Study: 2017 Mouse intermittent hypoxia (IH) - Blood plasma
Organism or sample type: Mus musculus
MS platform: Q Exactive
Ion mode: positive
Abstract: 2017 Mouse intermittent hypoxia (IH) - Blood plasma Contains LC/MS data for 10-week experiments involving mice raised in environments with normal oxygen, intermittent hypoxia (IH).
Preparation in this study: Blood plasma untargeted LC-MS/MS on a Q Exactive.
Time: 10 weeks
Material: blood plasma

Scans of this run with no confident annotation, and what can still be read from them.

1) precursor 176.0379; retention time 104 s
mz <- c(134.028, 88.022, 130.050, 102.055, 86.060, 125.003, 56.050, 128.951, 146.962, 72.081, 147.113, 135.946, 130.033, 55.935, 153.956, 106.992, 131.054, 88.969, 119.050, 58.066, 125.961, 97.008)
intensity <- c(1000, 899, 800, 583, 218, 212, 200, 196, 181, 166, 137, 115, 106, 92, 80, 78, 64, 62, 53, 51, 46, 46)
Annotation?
Ion formula probably C6H10NO3S+. Class: Carboxylic acids and derivatives. (p = 0.74).
Peaks:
- 56.050 C3H6N+
- 58.066 C3H8N+
- 72.081 C4H10N+
- 86.060 C4H8NO+
- 88.022 C3H6NS+
- 88.969 C2HO2S+
- 102.055 C4H8NO2+
- 130.033 C5H8NOS+
- 130.050 C5H8NO3+
- 134.028 C4H8NO2S+

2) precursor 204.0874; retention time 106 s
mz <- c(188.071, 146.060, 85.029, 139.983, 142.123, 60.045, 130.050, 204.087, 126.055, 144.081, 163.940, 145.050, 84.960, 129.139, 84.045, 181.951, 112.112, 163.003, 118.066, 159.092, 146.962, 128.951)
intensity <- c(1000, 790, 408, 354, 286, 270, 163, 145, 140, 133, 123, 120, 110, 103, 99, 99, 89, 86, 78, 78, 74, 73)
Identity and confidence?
Ion formula probably C8H14NO5+. The call may need more than this one scan. Some main peaks are unassigned, so the spectrum may be mixed.

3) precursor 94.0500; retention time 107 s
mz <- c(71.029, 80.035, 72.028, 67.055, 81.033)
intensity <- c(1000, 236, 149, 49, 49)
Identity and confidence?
Ion formula probably C2H8NO3+. Another ion of the same compound would help confirm this. Some main peaks are unassigned, so the spectrum may be mixed.

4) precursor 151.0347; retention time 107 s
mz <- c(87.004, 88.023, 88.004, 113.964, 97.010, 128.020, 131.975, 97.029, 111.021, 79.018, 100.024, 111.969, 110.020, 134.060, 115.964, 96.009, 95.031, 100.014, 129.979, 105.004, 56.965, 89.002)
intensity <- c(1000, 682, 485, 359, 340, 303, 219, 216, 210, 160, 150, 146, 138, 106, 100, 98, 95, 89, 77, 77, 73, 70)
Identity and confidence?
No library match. Formula: undetermined.

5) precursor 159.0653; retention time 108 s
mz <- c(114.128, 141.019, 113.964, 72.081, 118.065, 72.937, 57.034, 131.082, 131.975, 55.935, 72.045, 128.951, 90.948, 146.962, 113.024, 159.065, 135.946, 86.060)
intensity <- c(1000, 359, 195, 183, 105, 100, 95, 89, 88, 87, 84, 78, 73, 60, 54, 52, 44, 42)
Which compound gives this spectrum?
Ion formula C7H11O4+; adduct and structure open. Possibly formed in the source. Some main peaks are unassigned, so the spectrum may be mixed.

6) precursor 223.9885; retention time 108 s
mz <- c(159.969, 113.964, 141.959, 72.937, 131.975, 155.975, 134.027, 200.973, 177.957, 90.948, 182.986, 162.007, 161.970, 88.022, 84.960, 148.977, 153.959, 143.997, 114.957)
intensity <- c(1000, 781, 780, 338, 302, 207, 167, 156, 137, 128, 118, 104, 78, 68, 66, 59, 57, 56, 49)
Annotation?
Reads as inorganic or metal-containing ion. (p = 0.80)

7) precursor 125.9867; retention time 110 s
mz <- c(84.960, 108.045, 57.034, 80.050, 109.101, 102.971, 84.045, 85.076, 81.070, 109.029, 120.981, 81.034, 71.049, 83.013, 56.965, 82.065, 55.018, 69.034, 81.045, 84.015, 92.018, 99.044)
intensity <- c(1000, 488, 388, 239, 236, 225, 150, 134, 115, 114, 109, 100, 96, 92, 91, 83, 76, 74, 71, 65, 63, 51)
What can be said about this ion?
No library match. Formula: undetermined.

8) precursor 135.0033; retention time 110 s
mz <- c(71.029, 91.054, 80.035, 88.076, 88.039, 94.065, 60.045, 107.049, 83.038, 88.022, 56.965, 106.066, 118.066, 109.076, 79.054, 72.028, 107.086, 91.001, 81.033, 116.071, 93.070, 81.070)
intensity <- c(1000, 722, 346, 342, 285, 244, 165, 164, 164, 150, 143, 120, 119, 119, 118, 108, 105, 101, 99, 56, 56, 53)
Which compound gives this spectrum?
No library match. Formula: undetermined.

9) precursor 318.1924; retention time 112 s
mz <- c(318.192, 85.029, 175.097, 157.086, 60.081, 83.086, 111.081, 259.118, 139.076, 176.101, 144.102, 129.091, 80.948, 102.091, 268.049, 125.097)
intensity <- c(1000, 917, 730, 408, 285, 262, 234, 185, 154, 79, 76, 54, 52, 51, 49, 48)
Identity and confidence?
A weak lead: CAR 8:1;O2, C15H27NO6, [M+H]+. (p = 0.67).
Peaks:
- 60.081 C3H10N+
- 83.086 C6H11+
- 85.029 C4H5O2+
- 102.091 C5H12NO+
- 111.081 C7H11O+
- 125.097 C8H13O+
- 129.091 C7H13O2+
- 139.076 C8H11O2+
- 144.102 C7H14NO2+
- 157.086 C8H13O3+
- 175.097 C8H15O4+
- 259.118 C12H19O6+
- 318.192 C15H28NO6+ precursor

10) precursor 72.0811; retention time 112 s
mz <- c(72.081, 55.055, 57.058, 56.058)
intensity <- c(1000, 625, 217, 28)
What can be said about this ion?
Ion formula C4H10N+; adduct and structure open. Possibly formed in the source. (p = 1.00).
Peaks:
- 55.055 C4H7+
- 72.081 C4H10N+ precursor

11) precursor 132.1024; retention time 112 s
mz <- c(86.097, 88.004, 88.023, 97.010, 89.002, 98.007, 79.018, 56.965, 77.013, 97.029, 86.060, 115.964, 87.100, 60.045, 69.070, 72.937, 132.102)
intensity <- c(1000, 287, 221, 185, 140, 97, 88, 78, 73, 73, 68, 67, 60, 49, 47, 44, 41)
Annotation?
[M+H]+ of C6H13NO2; a weak lead is Leucine, CC(C)CC(N)C(=O)O or something close to it. Class: Carboxylic acids and derivatives. (p = 0.65).
Peaks:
- 60.045 C2H6NO+
- 69.070 C5H9+
- 86.060 C4H8NO+
- 86.097 C5H12N+
- 132.102 C6H14NO2+ precursor
Structure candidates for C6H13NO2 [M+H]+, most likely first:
- Leucine, CC(C)CC(N)C(=O)O (65%)
- Isoleucine, CCC(C)C(N)C(=O)O (8%)
- something else (27%)

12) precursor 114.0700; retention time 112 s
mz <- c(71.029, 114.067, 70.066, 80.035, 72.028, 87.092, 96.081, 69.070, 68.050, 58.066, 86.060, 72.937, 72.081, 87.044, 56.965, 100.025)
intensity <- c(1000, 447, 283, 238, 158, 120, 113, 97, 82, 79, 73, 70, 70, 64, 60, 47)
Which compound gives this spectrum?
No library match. Formula: undetermined.

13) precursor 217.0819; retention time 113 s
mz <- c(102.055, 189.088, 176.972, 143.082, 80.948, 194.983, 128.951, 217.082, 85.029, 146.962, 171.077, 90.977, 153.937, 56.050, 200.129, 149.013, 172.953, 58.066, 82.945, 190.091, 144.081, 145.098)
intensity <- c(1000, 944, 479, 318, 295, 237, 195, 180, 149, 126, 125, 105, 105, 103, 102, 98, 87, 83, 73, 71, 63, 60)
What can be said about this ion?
Ion C8H13N2O5+, likely [M+H]+ of C8H12N2O5; structure open. (p = 0.82).
Peaks:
- 56.050 C3H6N+
- 58.066 C3H8N+
- 85.029 C4H5O2+
- 102.055 C4H8NO2+
- 143.082 C6H11N2O2+
- 145.098 C6H13N2O2+
- 171.077 C7H11N2O3+
- 189.088 C7H13N2O4+
- 217.082 C8H13N2O5+ precursor
Structure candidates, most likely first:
- 2-[4-(carboxymethyl)-3-oxopiperazin-1-yl]acetic acid, O=C(O)CN1CCN(CC(=O)O)C(=O)C1 as [M+H]+ (19%)
- Ethylenediaminetriacetic acid, O=C(O)CNCCN(CC(=O)O)CC(=O)O as [M+H-H2O]+ (7%)
- something else (74%)

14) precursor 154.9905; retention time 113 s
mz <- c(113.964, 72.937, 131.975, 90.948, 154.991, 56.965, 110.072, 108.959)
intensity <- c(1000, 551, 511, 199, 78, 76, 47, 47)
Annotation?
Reads as inorganic or metal-containing ion. (p = 0.80)

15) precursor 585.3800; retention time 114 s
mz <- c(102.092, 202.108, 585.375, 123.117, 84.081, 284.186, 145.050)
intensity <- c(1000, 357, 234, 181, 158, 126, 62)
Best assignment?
Ion formula probably C30H53N2O9+. (p = 0.69).
Peaks:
- 84.081 C5H10N+
- 102.092 C5H12NO+
- 123.117 C9H15+
- 145.050 C6H9O4+
- 202.108 C9H16NO4+
- 284.186 C15H26NO4+
- 585.375 C30H53N2O9+ precursor
Structure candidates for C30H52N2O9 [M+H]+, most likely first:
- CC1(C)CC(OC(=O)CCC(=O)OC2CC(C)(C)N(CCOC(=O)CCC(=O)O)C(C)(C)C2)CC(C)(C)N1CCO (in silico) (10%)
- something else (90%)

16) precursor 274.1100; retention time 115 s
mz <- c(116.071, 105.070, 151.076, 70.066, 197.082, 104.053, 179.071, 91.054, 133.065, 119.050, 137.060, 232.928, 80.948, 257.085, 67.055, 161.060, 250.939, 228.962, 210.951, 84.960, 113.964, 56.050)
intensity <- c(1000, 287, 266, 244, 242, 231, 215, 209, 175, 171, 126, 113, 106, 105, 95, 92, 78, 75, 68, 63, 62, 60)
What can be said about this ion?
Ion formula probably C12H20NO4S+. (p = 0.73).
Peaks:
- 56.050 C3H6N+
- 67.055 C5H7+
- 70.066 C4H8N+
- 91.054 C7H7+
- 104.053 C4H10NS+
- 105.070 C8H9+
- 113.964 C3NO2S+
- 116.071 C5H10NO2+
- 119.050 C8H7O+
- 133.065 C9H9O+
- 137.060 C8H9O2+
- 151.076 C9H11O2+
- 161.060 C10H9O2+
- 179.071 C10H11O3+
- 197.082 C10H13O4+
- 257.085 C12H17O4S+

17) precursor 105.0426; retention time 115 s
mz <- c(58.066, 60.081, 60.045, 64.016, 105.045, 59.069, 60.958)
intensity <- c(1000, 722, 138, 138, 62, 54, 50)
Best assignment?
Ion formula C4H6N2Na+; adduct and structure open. Another ion of the same compound would help confirm this.

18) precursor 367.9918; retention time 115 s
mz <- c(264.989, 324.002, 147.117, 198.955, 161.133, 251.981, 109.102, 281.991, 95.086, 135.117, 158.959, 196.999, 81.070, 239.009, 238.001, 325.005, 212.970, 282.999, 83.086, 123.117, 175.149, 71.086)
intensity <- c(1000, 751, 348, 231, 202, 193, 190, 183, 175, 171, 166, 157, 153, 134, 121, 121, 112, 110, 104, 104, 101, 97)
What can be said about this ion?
Reads as metal adduct ion. This scan alone may not settle the call. (p = 0.73)

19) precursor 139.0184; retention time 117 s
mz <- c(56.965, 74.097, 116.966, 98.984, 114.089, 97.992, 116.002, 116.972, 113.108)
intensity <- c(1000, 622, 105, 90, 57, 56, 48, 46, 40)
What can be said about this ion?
Reads as inorganic or metal-containing ion. This scan alone may not settle the call. (p = 0.78)

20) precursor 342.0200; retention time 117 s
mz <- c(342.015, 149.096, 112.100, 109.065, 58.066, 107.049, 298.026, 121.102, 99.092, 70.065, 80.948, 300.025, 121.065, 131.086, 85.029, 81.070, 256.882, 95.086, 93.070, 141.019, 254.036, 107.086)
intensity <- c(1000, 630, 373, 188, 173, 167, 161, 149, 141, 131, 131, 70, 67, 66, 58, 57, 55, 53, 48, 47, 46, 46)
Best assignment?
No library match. Formula: undetermined. Low-mass fragments fit 141.019 C6H5O4+, 131.086 C10H11+, 121.102 C9H13+, 107.086 C8H11+, 99.092 C5H11N2+, 95.086 C7H11+, 93.070 C7H9+, 85.029 C4H5O2+, 81.070 C6H9+, 70.065 C4H8N+, 58.066 C3H8N+. Often a marker: 70.065 (proline immonium); isomers are possible.

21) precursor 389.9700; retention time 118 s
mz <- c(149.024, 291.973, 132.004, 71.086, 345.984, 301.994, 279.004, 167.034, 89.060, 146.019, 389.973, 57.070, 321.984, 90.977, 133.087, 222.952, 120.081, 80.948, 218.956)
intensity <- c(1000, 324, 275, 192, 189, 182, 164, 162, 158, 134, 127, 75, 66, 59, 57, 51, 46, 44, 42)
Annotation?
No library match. Formula: undetermined. Low-mass fragments fit 133.087 C6H13O3+, 89.060 C4H9O2+, 71.086 C5H11+, 57.070 C4H9+. Often a marker: 89.060 (polyethylene glycol unit); isomers are possible.

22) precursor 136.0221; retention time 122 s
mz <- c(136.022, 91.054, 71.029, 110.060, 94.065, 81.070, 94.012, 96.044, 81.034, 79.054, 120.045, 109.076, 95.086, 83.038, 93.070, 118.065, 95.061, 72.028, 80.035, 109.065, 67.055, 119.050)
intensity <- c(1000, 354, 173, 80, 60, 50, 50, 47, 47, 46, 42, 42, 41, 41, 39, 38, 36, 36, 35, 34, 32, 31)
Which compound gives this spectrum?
Ion formula probably C7H6NS+. The call may need more than this one scan.
